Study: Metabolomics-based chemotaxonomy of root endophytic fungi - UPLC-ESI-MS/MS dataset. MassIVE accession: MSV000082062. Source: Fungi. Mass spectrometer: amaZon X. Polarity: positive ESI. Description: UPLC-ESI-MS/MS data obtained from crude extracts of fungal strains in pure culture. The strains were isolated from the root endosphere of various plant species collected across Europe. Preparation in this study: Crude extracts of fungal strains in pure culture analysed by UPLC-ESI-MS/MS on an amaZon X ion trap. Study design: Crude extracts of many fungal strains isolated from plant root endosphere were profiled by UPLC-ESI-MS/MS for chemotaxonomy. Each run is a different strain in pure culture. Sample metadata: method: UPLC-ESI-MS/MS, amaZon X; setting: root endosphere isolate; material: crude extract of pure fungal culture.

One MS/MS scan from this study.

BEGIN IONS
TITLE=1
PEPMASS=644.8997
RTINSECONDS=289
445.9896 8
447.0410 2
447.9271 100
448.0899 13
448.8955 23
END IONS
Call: Reads as inorganic or metal-containing ion.
